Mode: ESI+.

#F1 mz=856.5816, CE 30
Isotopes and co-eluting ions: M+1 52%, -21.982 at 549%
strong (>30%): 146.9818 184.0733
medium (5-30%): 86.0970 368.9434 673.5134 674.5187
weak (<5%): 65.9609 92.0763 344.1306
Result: Tentative composition C48H84NNaO8P+. tR 584 s.

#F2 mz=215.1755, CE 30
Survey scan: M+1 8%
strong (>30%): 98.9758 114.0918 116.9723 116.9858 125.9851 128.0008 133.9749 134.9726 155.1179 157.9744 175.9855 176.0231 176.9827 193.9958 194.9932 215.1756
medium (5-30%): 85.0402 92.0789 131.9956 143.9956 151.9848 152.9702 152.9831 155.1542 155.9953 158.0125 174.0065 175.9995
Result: Neutral losses: C2H4O2 to 155.1542. Tentative composition C11H23N2O2+. This spectrum alone may not be enough to confirm it. Much of the strong signal is not assigned to this ion. tR 578 s.

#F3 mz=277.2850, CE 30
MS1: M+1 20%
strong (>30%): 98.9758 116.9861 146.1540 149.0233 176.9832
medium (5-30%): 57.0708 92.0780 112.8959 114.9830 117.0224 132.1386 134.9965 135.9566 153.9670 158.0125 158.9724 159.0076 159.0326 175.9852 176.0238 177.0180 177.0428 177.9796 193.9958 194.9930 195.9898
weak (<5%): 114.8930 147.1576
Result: Fragments with one fitting formula: 146.1540 C8H20NO+, 132.1386 C7H18NO+. tR 579 s.

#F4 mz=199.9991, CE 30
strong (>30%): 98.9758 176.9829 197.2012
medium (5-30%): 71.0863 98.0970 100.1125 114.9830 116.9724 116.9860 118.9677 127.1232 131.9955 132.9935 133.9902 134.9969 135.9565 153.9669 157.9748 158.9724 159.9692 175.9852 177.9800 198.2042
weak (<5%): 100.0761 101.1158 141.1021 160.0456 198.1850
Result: No annotation. The spectrum may be mixed. tR 577 s.

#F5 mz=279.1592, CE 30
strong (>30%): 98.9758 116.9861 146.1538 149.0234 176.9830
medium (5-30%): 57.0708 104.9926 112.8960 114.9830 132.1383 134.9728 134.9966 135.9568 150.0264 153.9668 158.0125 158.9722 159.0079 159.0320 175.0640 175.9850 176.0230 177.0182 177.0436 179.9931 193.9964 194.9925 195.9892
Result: Ion formula C16H23O4+; adduct and structure open. Much of the strong signal is not assigned to this ion. The spectrum may be mixed. tR 586 s.

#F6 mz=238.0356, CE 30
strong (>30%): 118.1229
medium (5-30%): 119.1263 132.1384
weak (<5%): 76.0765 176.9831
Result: No annotation. The spectrum may be mixed. tR 577 s.

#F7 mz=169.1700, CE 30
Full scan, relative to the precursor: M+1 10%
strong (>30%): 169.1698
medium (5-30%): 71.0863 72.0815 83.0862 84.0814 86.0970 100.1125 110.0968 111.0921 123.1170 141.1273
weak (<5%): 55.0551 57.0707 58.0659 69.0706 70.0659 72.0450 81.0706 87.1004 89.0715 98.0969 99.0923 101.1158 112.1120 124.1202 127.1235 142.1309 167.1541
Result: Neutral losses: C3H9N to 110.0968. Tentative composition C10H21N2+. tR 573 s.

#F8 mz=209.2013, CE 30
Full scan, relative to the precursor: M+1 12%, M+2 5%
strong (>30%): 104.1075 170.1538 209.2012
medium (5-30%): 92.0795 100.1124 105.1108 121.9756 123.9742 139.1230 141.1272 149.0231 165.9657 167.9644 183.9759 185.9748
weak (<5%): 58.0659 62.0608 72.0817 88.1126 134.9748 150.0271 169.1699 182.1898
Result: Tentative composition C13H25N2+. This spectrum alone may not be enough to confirm it. Much of the strong signal is not assigned to this ion. tR 577 s.

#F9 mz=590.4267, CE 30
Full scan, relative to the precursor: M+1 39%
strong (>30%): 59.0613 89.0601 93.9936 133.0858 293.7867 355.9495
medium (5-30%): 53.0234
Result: Tentative composition C31H60NO9+. tR 572 s.

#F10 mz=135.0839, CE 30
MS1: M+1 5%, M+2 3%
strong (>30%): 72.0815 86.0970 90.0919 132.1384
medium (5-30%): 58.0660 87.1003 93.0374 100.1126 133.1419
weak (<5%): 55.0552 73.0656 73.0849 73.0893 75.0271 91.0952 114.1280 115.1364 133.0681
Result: Neutral losses: C3H6 to 93.0374. Fragments with one fitting formula: 72.0815 C4H10N+. tR 580 s.

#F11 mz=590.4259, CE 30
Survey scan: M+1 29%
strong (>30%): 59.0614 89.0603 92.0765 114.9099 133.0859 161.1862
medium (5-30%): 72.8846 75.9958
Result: Tentative composition C31H60NO9+. A better scan would help confirm this. Much of the strong signal is not assigned to this ion. tR 584 s.

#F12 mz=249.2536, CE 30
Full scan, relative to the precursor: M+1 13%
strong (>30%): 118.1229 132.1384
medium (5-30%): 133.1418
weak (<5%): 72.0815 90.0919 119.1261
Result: Fragments with one fitting formula: 132.1384 C7H18NO+, 118.1229 C6H16NO+. tR 583 s.

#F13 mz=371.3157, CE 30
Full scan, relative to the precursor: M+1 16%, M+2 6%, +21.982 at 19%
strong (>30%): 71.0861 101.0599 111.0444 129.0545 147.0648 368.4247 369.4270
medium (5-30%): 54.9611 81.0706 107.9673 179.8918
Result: [M+H]+ of C22H42O4, probably Di(2-ethylhexyl) adipate, CCCCC(CC)COC(=O)CCCCC(=O)OCC(CC)CCCC. tR 574 s.
Possible structures for C22H42O4 [M+H]+ (probability): Di(2-ethylhexyl) adipate, CCCCC(CC)COC(=O)CCCCC(=O)OCC(CC)CCCC, p=0.80 | Dioctyl adipate, CCCCCCCCOC(=O)CCCCC(=O)OCCCCCCCC, p=0.05 | none of these, p=0.15

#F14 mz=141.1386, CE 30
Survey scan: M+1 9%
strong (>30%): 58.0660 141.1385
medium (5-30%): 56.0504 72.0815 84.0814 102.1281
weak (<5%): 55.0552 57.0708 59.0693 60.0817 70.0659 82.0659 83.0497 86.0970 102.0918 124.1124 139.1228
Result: C8H17N2+; most likely C8H16N2 as [M+H]+. No structure assigned. tR 578 s.

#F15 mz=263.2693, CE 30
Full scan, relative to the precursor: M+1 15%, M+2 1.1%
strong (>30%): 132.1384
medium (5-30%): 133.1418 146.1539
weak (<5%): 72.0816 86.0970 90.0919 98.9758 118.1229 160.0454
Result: C14H35N2O2+; most likely C7H17NO as [2M+H]+. No structure assigned. Another ion of the same compound would help confirm this. tR 583 s.

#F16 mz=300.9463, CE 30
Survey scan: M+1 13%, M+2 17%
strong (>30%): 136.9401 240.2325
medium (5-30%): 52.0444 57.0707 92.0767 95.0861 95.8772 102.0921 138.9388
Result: Fragments with one fitting formula: 95.0861 C7H11+, 57.0707 C4H9+. tR 573 s.

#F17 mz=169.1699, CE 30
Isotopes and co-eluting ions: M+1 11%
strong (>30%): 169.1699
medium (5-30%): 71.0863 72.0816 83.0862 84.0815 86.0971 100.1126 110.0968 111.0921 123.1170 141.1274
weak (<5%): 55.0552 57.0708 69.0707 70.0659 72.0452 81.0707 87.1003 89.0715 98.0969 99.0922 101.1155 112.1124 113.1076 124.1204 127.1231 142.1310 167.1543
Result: Neutral losses: C3H9N to 110.0968. Tentative composition C10H21N2+. tR 585 s.

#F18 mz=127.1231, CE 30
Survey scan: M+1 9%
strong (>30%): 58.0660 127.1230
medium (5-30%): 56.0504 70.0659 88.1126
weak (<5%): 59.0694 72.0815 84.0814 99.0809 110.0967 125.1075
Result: C7H15N2+; most likely C7H14N2 as [M+H]+. No structure assigned. tR 580 s.

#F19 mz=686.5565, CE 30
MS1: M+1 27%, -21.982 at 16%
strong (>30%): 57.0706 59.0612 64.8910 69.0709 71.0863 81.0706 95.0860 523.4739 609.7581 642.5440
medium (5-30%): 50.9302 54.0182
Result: Tentative composition C39H76NO8+. tR 581 s.

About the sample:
Organism or sample type: Homo sapiens
Mass spectrometer: Thermo Q Exactive Orbitrap
Study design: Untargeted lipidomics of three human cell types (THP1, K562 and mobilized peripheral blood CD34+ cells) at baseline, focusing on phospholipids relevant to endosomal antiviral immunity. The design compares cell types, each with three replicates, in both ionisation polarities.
Run details: strain: mobilized peripheral blood CD34+ cells; material: cultured cells; group: mPB-CD34+; chromatography: Reversed phase; ACQUITY UPLC HSS T3 (150 x 2.1mm,1.8um)
Data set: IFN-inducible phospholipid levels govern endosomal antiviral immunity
